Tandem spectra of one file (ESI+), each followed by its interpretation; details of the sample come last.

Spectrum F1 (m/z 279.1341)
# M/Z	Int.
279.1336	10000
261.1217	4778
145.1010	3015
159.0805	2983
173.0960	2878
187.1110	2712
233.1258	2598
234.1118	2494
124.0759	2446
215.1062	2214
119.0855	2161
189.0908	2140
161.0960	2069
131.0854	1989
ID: Ion formula probably C14H19N2O4+. This scan alone may not settle the call. Estimated probability 0.81. tR 2.7 min.
Peak formulas, by exact mass: 279.1336 = C14H19N2O4+ precursor; 189.0908 = C12H13O2+; 173.0960 = C12H13O+; 161.0960 = C11H13O+; 159.0805 = C11H11O+; 145.1010 = C11H13+; 131.0854 = C10H11+; 124.0759 = C7H10NO+; 119.0855 = C9H11+
Possible structures for C14H18N2O4 [M+H]+ (probability): Moskene, Cc1c([N+](=O)[O-])cc2c(c1[N+](=O)[O-])C(C)(C)CC2(C)C: 0.27; not listed: 0.73

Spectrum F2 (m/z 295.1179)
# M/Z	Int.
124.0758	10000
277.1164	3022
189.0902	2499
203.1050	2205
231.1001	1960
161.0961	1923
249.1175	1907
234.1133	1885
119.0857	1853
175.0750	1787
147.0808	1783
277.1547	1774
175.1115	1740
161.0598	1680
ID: Likely formula C15H18O6 ([M+H]+, ion C15H19O6+). Estimated probability 0.77. tR 2.7 min.
Peak formulas, by exact mass: 175.1115 = C12H15O+; 175.0750 = C11H11O2+; 161.0961 = C11H13O+; 161.0598 = C10H9O2+; 147.0808 = C10H11O+; 119.0857 = C9H11+

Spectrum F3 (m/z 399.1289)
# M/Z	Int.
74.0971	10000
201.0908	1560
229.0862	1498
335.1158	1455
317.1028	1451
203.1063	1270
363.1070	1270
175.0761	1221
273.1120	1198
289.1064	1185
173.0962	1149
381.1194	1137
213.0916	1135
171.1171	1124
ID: Likely formula C18H22O10 ([M+H]+, ion C18H23O10+). Estimated probability 0.73. tR 2.7 min.
Peak formulas, by exact mass: 381.1194 = C18H21O9+; 317.1028 = C17H17O6+; 273.1120 = C16H17O4+; 229.0862 = C14H13O3+; 213.0916 = C14H13O2+; 203.1063 = C13H15O2+; 201.0908 = C13H13O2+; 175.0761 = C11H11O2+; 173.0962 = C12H13O+; 171.1171 = C13H15+

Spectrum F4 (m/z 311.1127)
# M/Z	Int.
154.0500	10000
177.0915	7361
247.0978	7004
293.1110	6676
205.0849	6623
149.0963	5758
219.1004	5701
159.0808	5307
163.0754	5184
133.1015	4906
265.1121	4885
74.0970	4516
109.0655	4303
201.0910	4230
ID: Likely formula C15H18O7 ([M+H]+, ion C15H19O7+). Estimated probability 0.81. tR 2.7 min.
Peak formulas, by exact mass: 247.0978 = C14H15O4+; 201.0910 = C13H13O2+; 177.0915 = C11H13O2+; 163.0754 = C10H11O2+; 159.0808 = C11H11O+; 149.0963 = C10H13O+; 133.1015 = C10H13+; 109.0655 = C7H9O+

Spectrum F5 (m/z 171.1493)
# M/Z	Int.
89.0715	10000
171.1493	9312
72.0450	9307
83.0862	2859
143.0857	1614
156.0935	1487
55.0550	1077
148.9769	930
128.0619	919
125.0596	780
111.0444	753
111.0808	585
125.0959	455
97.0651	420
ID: [M+H]+ of C9H18N2O; best candidate, uncertain: 3-Cyclohexyl-1,1-dimethylurea, CN(C)C(=O)NC1CCCCC1. Estimated probability 0.54. tR 2.7 min.
Peak formulas, by exact mass: 171.1493 = C9H19N2O+ precursor; 125.0959 = C8H13O+; 111.0808 = C7H11O+; 97.0651 = C6H9O+; 89.0715 = C3H9N2O+; 83.0862 = C6H11+; 72.0450 = C3H6NO+; 55.0550 = C4H7+
Possible structures for C9H18N2O [M+H]+ (probability): 3-Cyclohexyl-1,1-dimethylurea, CN(C)C(=O)NC1CCCCC1: 0.54; not listed: 0.46

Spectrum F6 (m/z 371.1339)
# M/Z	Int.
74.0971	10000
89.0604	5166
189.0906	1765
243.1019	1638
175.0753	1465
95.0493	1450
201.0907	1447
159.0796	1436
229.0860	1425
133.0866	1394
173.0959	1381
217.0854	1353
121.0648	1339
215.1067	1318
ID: Likely formula C17H22O9 ([M+H]+, ion C17H23O9+). Estimated probability 0.78. tR 2.7 min.
Peak formulas, by exact mass: 243.1019 = C15H15O3+; 229.0860 = C14H13O3+; 215.1067 = C14H15O2+; 201.0907 = C13H13O2+; 175.0753 = C11H11O2+; 173.0959 = C12H13O+; 133.0866 = C6H13O3+; 121.0648 = C8H9O+; 95.0493 = C6H7O+; 89.0604 = C4H9O2+

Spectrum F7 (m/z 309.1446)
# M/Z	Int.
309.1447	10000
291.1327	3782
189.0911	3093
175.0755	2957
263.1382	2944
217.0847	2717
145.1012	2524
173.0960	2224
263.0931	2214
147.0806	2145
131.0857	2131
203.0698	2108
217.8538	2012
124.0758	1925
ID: Ion formula probably C15H21N2O5+. Estimated probability 0.58. tR 2.7 min.
Peak formulas, by exact mass: 309.1447 = C15H21N2O5+ precursor; 263.0931 = C14H15O5+; 189.0911 = C12H13O2+; 175.0755 = C11H11O2+; 173.0960 = C12H13O+; 147.0806 = C10H11O+; 145.1012 = C11H13+; 131.0857 = C10H11+; 124.0758 = C7H10NO+

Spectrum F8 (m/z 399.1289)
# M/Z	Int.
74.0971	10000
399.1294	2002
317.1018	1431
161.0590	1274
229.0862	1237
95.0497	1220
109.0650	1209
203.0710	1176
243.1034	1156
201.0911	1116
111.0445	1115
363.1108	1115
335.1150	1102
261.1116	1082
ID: Ion formula probably C18H23O10+. This scan alone may not settle the call. tR 2.8 min.

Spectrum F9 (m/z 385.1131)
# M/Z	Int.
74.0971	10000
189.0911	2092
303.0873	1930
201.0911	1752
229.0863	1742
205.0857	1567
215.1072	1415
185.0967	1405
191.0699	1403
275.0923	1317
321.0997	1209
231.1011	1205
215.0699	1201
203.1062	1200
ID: Likely formula C17H20O10 ([M+H]+, ion C17H21O10+). Estimated probability 0.82. tR 2.8 min.
Peak formulas, by exact mass: 303.0873 = C16H15O6+; 275.0923 = C15H15O5+; 229.0863 = C14H13O3+; 215.1072 = C14H15O2+; 205.0857 = C12H13O3+; 201.0911 = C13H13O2+; 191.0699 = C11H11O3+; 189.0911 = C12H13O2+; 185.0967 = C13H13O+

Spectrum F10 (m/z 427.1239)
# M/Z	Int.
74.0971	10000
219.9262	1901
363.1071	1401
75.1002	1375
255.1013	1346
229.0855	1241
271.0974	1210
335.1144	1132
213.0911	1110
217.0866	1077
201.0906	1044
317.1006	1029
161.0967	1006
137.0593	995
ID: Low-mass fragments fit 74.0971 C4H12N+. Ranked ion formulas (unconfirmed): C20H19N4O7+ (score 0.08, explains 89%). tR 2.8 min.

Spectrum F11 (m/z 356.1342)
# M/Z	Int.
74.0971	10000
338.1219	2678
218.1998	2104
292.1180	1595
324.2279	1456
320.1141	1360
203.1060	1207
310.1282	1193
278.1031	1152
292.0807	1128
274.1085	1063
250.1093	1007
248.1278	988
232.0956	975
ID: Ion formula probably C16H22NO8+. Estimated probability 0.88. tR 2.8 min.
Peak formulas, by exact mass: 320.1141 = C16H18NO6+; 292.1180 = C15H18NO5+; 278.1031 = C14H16NO5+; 274.1085 = C15H16NO4+; 74.0971 = C4H12N+

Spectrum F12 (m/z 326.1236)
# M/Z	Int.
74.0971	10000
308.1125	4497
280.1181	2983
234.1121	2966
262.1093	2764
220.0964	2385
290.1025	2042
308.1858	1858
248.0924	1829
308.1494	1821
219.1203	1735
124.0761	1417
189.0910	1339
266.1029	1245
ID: Likely formula C15H19NO7 ([M+H]+, ion C15H20NO7+). Estimated probability 0.90. tR 2.9 min.
Peak formulas, by exact mass: 290.1025 = C15H16NO5+; 280.1181 = C14H18NO5+; 266.1029 = C13H16NO5+; 248.0924 = C13H14NO4+; 189.0910 = C12H13O2+; 124.0761 = C7H10NO+; 74.0971 = C4H12N+

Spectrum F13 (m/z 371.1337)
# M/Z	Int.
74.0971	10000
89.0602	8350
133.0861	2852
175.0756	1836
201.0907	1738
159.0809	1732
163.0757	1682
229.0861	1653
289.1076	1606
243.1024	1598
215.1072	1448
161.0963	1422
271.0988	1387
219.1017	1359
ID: Likely formula C17H22O9 ([M+H]+, ion C17H23O9+). Estimated probability 0.79. tR 2.9 min.
Peak formulas, by exact mass: 289.1076 = C16H17O5+; 243.1024 = C15H15O3+; 229.0861 = C14H13O3+; 219.1017 = C13H15O3+; 215.1072 = C14H15O2+; 201.0907 = C13H13O2+; 175.0756 = C11H11O2+; 163.0757 = C10H11O2+; 161.0963 = C11H13O+; 159.0809 = C11H11O+; 133.0861 = C6H13O3+; 89.0602 = C4H9O2+

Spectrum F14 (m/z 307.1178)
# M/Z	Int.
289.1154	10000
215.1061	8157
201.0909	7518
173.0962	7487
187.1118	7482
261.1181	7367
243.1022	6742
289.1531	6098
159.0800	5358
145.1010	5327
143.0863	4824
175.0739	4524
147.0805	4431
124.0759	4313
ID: Precursor loses CH2O2 + H2O to 243.1022. Low-mass fragments fit 147.0805 C10H11O+, 143.0863 C11H11+, 124.0759 C7H10NO+. tR 2.9 min.

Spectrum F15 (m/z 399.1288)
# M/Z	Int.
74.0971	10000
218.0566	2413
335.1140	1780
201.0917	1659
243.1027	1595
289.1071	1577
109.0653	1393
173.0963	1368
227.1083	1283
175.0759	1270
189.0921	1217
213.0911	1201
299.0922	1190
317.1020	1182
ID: Ion formula probably C18H23O10+. This scan alone may not settle the call. Estimated probability 0.75. tR 3.0 min.
Peak formulas, by exact mass: 335.1140 = C17H19O7+; 317.1020 = C17H17O6+; 299.0922 = C17H15O5+; 289.1071 = C16H17O5+; 243.1027 = C15H15O3+; 227.1083 = C15H15O2+; 213.0911 = C14H13O2+; 201.0917 = C13H13O2+; 189.0921 = C12H13O2+; 175.0759 = C11H11O2+; 173.0963 = C12H13O+; 109.0653 = C7H9O+

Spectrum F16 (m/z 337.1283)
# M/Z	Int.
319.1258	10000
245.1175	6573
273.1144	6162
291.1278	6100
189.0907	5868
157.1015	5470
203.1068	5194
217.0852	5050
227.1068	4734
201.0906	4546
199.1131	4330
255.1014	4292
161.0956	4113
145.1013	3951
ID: Precursor loses C6H8O6 to 161.0956. Low-mass fragments fit 157.1015 C12H13+, 145.1013 C11H13+. tR 3.0 min.

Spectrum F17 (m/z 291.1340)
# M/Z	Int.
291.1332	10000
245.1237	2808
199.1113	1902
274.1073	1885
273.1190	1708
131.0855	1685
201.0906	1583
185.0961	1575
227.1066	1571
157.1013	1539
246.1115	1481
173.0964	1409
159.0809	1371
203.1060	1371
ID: Composition C15H19N2O4+; not identified further. Estimated probability 0.99. tR 3.0 min.
Peak formulas, by exact mass: 291.1332 = C15H19N2O4+ precursor; 274.1073 = C15H16NO4+; 185.0961 = C13H13O+; 173.0964 = C12H13O+; 159.0809 = C11H11O+; 157.1013 = C12H13+; 131.0855 = C10H11+

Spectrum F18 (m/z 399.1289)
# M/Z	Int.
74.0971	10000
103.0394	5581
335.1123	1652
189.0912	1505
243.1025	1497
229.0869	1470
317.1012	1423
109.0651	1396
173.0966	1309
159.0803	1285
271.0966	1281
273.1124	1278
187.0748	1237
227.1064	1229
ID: Ion formula probably C18H23O10+. This scan alone may not settle the call. Estimated probability 0.77. tR 3.0 min.
Peak formulas, by exact mass: 273.1124 = C16H17O4+; 271.0966 = C16H15O4+; 243.1025 = C15H15O3+; 229.0869 = C14H13O3+; 227.1064 = C15H15O2+; 189.0912 = C12H13O2+; 173.0966 = C12H13O+; 159.0803 = C11H11O+; 109.0651 = C7H9O+; 103.0394 = C4H7O3+

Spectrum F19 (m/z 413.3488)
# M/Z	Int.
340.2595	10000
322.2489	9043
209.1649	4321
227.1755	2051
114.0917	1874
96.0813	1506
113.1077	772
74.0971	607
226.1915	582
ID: Ranked ion formulas (unconfirmed): C22H45N4O3+ (score 0.61, explains 79%). If right, neutral C22H44N4O3, [M+H]+. If C22H45N4O3+: fragment formulas: 340.2595 C18H34N3O3+, 227.1755 C12H23N2O2+, 226.1915 C12H24N3O+, 209.1649 C12H21N2O+, 114.0917 C6H12NO+, 113.1077 C6H13N2+, 96.0813 C6H10N+, 74.0971 C4H12N+. tR 3.1 min.

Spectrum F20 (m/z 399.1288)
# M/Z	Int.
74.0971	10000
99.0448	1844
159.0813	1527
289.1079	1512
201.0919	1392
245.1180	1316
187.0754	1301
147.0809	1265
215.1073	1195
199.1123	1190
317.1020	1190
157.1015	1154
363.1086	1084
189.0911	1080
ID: Likely formula C18H22O10 ([M+H]+, ion C18H23O10+). Estimated probability 0.73. tR 3.1 min.
Peak formulas, by exact mass: 363.1086 = C18H19O8+; 317.1020 = C17H17O6+; 289.1079 = C16H17O5+; 245.1180 = C15H17O3+; 215.1073 = C14H15O2+; 201.0919 = C13H13O2+; 199.1123 = C14H15O+; 189.0911 = C12H13O2+; 187.0754 = C12H11O2+; 159.0813 = C11H11O+; 157.1015 = C12H13+; 147.0809 = C10H11O+; 99.0448 = C5H7O2+

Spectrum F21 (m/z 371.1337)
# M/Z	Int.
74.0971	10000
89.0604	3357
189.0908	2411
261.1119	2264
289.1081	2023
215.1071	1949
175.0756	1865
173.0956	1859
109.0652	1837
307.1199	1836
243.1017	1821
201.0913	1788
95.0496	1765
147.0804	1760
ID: Likely formula C17H22O9 ([M+H]+, ion C17H23O9+). Estimated probability 0.78. tR 3.2 min.
Peak formulas, by exact mass: 289.1081 = C16H17O5+; 243.1017 = C15H15O3+; 215.1071 = C14H15O2+; 201.0913 = C13H13O2+; 189.0908 = C12H13O2+; 175.0756 = C11H11O2+; 147.0804 = C10H11O+; 109.0652 = C7H9O+; 95.0496 = C6H7O+; 89.0604 = C4H9O2+

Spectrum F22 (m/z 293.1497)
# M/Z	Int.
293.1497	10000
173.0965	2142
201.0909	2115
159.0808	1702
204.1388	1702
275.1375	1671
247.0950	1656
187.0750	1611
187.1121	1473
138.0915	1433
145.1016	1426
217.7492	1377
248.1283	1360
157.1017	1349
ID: Ion formula probably C15H21N2O4+. This scan alone may not settle the call. Estimated probability 0.71. tR 3.2 min.
Peak formulas, by exact mass: 293.1497 = C15H21N2O4+ precursor; 248.1283 = C14H18NO3+; 204.1388 = C13H18NO+; 201.0909 = C13H13O2+; 187.1121 = C13H15O+; 187.0750 = C12H11O2+; 173.0965 = C12H13O+; 159.0808 = C11H11O+; 157.1017 = C12H13+; 145.1016 = C11H13+; 138.0915 = C8H12NO+

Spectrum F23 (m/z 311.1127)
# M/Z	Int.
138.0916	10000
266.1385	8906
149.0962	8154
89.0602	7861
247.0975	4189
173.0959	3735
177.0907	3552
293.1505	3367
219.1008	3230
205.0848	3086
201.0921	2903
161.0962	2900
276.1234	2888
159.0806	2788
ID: Likely formula C15H18O7 ([M+H]+, ion C15H19O7+). Estimated probability 0.97. tR 3.2 min.
Peak formulas, by exact mass: 247.0975 = C14H15O4+; 201.0921 = C13H13O2+; 177.0907 = C11H13O2+; 173.0959 = C12H13O+; 161.0962 = C11H13O+; 159.0806 = C11H11O+; 149.0962 = C10H13O+; 89.0602 = C4H9O2+

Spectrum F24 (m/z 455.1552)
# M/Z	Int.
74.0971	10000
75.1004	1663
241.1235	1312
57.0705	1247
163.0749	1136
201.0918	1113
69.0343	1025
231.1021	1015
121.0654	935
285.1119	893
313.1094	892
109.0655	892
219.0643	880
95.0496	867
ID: Ion formula probably C21H27O11+. This ion alone may not settle the call. Much of the strong signal is not assigned to this ion. tR 3.3 min.

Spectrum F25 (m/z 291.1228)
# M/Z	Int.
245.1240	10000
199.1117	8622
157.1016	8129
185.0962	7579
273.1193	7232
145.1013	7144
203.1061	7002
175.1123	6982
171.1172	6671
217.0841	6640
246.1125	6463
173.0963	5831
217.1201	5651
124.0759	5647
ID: Composition C16H19O5+; not identified further. This ion alone may not settle the call. Estimated probability 0.90. tR 3.3 min.
Peak formulas, by exact mass: 199.1117 = C14H15O+; 185.0962 = C13H13O+; 175.1123 = C12H15O+; 173.0963 = C12H13O+; 171.1172 = C13H15+; 157.1016 = C12H13+; 145.1013 = C11H13+

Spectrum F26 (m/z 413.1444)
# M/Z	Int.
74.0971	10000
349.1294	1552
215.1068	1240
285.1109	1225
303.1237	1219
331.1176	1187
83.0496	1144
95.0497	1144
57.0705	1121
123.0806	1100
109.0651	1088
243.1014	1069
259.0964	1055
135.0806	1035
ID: Ion formula probably C19H25O10+. Estimated probability 0.69. tR 3.4 min.
Peak formulas, by exact mass: 349.1294 = C18H21O7+; 331.1176 = C18H19O6+; 303.1237 = C17H19O5+; 259.0964 = C15H15O4+; 243.1014 = C15H15O3+; 215.1068 = C14H15O2+; 135.0806 = C9H11O+; 123.0806 = C8H11O+; 109.0651 = C7H9O+; 95.0497 = C6H7O+; 83.0496 = C5H7O+; 57.0705 = C4H9+

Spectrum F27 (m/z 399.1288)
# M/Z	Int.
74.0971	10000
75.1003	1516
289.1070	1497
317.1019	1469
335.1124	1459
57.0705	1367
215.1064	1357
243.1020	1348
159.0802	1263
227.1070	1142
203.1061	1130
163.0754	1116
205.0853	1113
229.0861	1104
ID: Likely formula C18H22O10 ([M+H]+, ion C18H23O10+). tR 3.4 min.

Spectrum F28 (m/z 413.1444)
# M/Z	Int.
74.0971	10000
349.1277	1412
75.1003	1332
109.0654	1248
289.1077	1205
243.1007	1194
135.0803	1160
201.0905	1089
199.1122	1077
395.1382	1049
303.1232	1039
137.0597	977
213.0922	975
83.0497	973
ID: Ion formula probably C19H25O10+. Much of the strong signal is not assigned to this ion. tR 3.5 min.

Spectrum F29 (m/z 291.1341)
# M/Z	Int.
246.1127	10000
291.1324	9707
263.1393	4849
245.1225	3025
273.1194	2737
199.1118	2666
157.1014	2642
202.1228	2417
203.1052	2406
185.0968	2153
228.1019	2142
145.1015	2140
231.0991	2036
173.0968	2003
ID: Precursor loses CO to 263.1393, CH3NO to 246.1127. Low-mass fragments fit 157.1014 C12H13+, 145.1015 C11H13+. tR 3.5 min.

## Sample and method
Source given for the study: environmental samples
Instrument: Q Exactive HF
Preparation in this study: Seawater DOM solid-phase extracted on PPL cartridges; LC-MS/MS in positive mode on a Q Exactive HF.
Method: LC-MS/MS positive mode, Q Exactive HF
Material: seawater dissolved organic matter
Setting: incubation experiment E1
Extract: PPL solid-phase extraction
Study: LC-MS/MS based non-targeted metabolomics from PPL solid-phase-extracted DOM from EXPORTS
